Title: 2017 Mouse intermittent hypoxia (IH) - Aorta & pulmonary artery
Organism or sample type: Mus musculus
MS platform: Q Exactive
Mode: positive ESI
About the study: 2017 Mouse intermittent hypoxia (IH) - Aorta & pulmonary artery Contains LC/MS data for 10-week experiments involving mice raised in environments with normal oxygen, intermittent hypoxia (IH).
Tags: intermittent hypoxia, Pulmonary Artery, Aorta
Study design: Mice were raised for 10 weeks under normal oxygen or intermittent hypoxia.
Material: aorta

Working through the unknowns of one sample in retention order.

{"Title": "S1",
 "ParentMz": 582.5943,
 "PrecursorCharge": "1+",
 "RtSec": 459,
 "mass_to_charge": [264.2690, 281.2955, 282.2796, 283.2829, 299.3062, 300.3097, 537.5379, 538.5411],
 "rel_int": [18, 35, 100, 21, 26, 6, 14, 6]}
[M+NH4]+ of C36H72N2O2; probably N-[2-(hexadecanoylamino)ethyl]octadecanamide, CCCCCCCCCCCCCCCCCC(=O)NCCNC(=O)CCCCCCCCCCCCCCC or a near isomer.
Chance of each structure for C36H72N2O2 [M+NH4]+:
- N-[2-(hexadecanoylamino)ethyl]octadecanamide, CCCCCCCCCCCCCCCCCC(=O)NCCNC(=O)CCCCCCCCCCCCCCC, p=0.71
- none of these, p=0.29
Assigned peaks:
- 264.2690 C18H34N+
- 281.2955 C18H37N2+
- 282.2796 C18H36NO+
- 299.3062 C18H39N2O+
- 537.5379 C34H69N2O2+

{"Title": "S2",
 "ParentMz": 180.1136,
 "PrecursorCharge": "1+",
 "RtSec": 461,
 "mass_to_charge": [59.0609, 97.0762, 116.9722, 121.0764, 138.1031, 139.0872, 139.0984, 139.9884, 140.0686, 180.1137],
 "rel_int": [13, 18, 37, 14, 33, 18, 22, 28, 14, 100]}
Tentative composition C9H14N3O+.
Assigned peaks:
- 59.0609 C2H7N2+
- 97.0762 C5H9N2+
- 121.0764 C7H9N2+
- 138.1031 C7H12N3+
- 139.0872 C7H11N2O+
- 180.1137 precursor

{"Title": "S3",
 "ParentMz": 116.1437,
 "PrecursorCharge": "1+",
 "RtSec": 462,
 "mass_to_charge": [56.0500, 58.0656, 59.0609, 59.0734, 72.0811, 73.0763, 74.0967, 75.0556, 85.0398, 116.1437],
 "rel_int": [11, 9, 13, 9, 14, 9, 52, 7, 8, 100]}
Tentative composition C7H18N+.
Assigned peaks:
- 58.0656 C3H8N+
- 72.0811 C4H10N+
- 74.0967 C4H12N+
- 116.1437 precursor

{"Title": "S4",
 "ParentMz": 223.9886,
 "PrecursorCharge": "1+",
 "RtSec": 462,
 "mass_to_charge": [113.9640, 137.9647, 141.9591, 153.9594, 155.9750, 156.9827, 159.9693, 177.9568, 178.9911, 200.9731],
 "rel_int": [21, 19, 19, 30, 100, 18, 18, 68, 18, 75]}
Reads as inorganic or metal-containing ion.

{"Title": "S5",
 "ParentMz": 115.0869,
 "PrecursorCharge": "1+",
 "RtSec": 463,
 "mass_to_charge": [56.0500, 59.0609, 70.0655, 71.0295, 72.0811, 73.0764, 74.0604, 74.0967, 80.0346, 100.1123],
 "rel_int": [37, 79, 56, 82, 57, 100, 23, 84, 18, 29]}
Ion C5H11N2O+, likely [M+H]+ of C5H10N2O; structure open.
Assigned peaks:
- 56.0500 C3H6N+
- 59.0609 C2H7N2+
- 70.0655 C4H8N+
- 72.0811 C4H10N+
- 73.0764 C3H9N2+
- 74.0604 C3H8NO+

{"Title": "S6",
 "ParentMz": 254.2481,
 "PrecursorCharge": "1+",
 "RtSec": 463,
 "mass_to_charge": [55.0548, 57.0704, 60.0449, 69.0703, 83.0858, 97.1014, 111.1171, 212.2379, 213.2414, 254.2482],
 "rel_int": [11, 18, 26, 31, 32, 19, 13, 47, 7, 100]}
Ion C16H32NO+, likely [M+H]+ of C16H31NO; structure open.
Assigned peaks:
- 55.0548 C4H7+
- 57.0704 C4H9+
- 60.0449 C2H6NO+
- 69.0703 C5H9+
- 83.0858 C6H11+
- 97.1014 C7H13+
- 111.1171 C8H15+
- 212.2379 C14H30N+
- 254.2482 precursor

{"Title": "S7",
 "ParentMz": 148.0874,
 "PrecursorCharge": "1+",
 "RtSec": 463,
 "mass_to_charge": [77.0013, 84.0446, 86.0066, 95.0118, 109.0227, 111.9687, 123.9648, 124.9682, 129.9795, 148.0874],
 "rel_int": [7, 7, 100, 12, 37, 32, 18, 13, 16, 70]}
Tentative composition C8H10N3+. Possibly formed in the source. Much of the strong signal is not assigned to this ion.

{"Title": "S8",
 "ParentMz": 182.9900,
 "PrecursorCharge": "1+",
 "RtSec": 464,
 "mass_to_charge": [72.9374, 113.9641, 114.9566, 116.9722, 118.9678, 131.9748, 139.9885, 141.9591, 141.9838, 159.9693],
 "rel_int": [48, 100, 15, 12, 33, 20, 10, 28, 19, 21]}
Reads as inorganic or metal-containing ion.
